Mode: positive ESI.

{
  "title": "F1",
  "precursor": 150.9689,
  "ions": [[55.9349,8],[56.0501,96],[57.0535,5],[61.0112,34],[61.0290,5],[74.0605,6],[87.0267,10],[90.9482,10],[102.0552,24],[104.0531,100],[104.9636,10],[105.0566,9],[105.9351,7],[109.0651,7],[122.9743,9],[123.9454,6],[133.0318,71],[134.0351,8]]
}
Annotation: Reads as iron adduct ion (FeC2H7O4+). This scan alone may not settle the call. Estimated probability 0.95. RT = 87 s

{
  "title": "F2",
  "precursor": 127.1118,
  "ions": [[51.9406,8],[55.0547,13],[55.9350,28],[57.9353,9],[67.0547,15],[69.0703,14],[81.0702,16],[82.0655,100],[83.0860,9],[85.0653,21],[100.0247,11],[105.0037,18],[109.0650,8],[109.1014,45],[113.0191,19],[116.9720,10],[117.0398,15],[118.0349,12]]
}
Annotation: Assigned ions: 109.1014 C8H13+, 85.0653 C5H9O+, 81.0702 C6H9+. Ion C8H15O+, likely [M+H]+ of C8H14O; structure open. Much of the strong signal is not assigned to this ion. RT = 88 s

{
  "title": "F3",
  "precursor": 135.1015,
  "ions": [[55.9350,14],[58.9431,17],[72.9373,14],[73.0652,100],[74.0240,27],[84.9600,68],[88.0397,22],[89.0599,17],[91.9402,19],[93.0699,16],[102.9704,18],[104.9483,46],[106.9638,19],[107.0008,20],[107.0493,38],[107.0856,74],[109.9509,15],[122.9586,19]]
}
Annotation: Ion C6H15O3+, likely [M+H]+ of C6H14O3; structure open. Much of the strong signal is not assigned to this ion. RT = 89 s

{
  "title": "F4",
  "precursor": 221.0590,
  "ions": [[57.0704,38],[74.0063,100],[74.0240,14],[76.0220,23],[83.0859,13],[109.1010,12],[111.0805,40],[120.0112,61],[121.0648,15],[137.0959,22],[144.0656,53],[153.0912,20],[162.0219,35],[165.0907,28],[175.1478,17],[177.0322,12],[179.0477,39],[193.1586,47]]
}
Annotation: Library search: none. Formula candidates: C7H13N2O4S+, score 0.31. Mass differences fit C2H2O to 179.0477. Fragments with one fitting formula: 144.0656 C6H10NO3+, 111.0805 C7H11O+, 83.0859 C6H11+, 74.0240 C2H4NO2+, 57.0704 C4H9+. RT = 90 s

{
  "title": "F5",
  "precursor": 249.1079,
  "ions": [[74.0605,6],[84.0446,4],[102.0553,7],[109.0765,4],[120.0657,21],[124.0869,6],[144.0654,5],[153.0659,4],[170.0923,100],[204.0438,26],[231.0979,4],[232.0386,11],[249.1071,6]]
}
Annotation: Best ion formula, uncertain: C9H17N2O6+. RT = 91 s

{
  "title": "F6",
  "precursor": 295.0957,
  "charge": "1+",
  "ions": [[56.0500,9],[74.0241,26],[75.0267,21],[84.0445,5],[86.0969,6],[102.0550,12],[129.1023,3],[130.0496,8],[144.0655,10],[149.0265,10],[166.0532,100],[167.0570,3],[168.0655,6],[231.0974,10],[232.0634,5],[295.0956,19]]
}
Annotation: [M+H]+ of C10H18N2O6S; best candidate, uncertain: gamma-Glutamyl-methionine sulfoxide, C[S+]([O-])CCC(NC(=O)CCC(N)C(=O)O)C(=O)O. Estimated probability 0.53. RT = 92 s.
Possible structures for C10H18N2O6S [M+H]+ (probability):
- 0.53 gamma-Glutamyl-methionine sulfoxide, C[S+]([O-])CCC(NC(=O)CCC(N)C(=O)O)C(=O)O
- 0.04 C[S+]([O-])CCC(NC(=O)C(N)CCC(=O)O)C(=O)O
- 0.43 none of these

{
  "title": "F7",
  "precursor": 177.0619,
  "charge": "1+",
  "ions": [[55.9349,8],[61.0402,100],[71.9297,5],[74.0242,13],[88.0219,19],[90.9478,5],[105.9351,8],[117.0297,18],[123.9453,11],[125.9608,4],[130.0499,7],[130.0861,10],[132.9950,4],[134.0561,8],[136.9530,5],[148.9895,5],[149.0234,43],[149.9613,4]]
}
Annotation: Likely Allantoic acid, NC(=O)NC(NC(N)=O)C(=O)O (C4H8N4O4, [M+H]+). Estimated probability 0.76. RT = 93 s.
Possible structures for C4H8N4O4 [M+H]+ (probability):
- 0.76 Allantoic acid, NC(=O)NC(NC(N)=O)C(=O)O
- 0.24 none of these

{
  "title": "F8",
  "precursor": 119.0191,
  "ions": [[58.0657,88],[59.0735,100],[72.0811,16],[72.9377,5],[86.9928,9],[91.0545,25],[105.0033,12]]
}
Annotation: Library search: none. Formula: undetermined. RT = 94 s

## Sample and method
Organism or sample type: Pavona decussata
Mass spectrometer: ThermoTM Q-ExactiveTM mass spectrometer
Preparation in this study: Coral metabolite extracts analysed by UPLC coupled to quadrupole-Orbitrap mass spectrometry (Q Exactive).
Sample: material: coral
Project: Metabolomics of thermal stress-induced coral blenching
